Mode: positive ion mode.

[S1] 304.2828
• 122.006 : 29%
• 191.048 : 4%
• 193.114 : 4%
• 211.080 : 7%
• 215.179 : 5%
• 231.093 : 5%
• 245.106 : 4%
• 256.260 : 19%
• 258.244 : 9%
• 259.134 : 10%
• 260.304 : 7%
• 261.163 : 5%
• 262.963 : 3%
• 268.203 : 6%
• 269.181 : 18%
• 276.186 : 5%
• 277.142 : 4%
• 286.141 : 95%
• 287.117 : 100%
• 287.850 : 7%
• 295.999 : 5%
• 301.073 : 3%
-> Best ion formula, uncertain: C17H38NO3+. This scan alone may not settle the call. Some main peaks are unassigned, so the spectrum may be mixed. Retention 440 s.

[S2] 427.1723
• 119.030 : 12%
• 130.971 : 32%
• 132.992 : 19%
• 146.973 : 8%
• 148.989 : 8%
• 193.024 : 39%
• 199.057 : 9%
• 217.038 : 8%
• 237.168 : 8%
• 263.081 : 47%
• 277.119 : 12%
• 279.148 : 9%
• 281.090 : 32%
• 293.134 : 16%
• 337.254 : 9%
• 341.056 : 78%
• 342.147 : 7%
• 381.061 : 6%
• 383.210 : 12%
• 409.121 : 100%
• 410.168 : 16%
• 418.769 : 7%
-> Best ion formula, uncertain: C22H28NaO7+. This scan alone may not settle the call. Some main peaks are unassigned, so the spectrum may be mixed. Retention 442 s.

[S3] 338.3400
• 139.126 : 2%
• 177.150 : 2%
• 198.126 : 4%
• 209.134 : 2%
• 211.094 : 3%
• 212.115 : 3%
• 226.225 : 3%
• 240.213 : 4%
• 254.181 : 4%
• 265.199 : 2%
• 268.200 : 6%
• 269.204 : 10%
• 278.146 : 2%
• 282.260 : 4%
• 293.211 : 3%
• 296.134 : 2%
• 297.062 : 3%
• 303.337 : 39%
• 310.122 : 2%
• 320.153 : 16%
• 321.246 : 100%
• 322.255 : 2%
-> Best ion formula, uncertain: C22H44NO+. This scan alone may not settle the call. Some main peaks are unassigned, so the spectrum may be mixed. Retention 445 s.

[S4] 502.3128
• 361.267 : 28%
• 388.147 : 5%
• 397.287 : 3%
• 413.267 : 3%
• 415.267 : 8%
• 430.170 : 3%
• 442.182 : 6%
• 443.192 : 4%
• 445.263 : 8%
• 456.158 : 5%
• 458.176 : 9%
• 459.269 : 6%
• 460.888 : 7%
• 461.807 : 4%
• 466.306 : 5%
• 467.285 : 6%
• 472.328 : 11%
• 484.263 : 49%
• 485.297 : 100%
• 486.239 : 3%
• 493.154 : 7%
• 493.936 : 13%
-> Best ion formula, uncertain: C29H44NO6+. This scan alone may not settle the call. Some main peaks are unassigned, so the spectrum may be mixed. Retention 449 s.

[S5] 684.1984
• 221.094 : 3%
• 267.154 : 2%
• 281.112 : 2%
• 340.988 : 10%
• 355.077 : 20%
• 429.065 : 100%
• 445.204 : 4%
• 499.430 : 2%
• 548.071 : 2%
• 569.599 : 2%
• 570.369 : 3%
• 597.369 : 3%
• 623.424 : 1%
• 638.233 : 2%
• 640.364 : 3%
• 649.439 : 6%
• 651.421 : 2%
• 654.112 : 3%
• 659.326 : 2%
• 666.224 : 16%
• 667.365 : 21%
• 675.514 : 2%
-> Likely siloxane background ion. This scan alone may not settle the call. Confidence 0.80. Retention 454 s.

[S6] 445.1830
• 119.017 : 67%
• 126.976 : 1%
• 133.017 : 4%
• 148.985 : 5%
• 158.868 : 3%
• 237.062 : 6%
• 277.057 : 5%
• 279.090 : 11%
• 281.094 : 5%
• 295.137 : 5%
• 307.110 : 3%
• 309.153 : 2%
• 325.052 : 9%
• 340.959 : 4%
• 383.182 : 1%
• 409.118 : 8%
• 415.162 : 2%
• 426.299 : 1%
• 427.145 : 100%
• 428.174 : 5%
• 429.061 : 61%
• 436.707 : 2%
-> Composition C24H29O8+; not identified further. This scan alone may not settle the call. Some main peaks are unassigned, so the spectrum may be mixed. Retention 459 s.

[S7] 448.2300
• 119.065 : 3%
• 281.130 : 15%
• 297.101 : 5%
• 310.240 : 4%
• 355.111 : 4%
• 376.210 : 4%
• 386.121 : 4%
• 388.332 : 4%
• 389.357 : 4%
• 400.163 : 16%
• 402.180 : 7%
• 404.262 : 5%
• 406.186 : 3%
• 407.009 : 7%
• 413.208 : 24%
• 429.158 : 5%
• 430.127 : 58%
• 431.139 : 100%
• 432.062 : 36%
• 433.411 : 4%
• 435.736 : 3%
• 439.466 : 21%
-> Best ion formula, uncertain: C24H34NO7+. This ion alone may not settle the call. Some main peaks are unassigned, so the spectrum may be mixed. Retention 464 s.

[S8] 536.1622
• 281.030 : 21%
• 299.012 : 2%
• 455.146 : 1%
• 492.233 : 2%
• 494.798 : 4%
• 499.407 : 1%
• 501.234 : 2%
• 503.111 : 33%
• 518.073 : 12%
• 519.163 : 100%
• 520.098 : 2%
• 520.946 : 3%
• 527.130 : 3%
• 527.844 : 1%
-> Likely siloxane background ion. This scan alone may not settle the call. Confidence 0.93. Retention 471 s.

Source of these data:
Organism or sample type: Homo sapiens
Acquired on: LTQ Orbitrap Velos
Preparation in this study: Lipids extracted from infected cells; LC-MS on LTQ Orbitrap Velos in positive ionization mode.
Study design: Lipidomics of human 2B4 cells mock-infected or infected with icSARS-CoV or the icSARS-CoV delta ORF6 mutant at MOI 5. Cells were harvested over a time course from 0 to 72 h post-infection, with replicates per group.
Sample: strain: 2B4; treatment: icSARS-CoV delta ORF6 mutant infection; material: cells; method: lipidomics, positive ionization, LTQ Orbitrap Velos; dose: MOI 5; time: 36 h post-infection
Dataset: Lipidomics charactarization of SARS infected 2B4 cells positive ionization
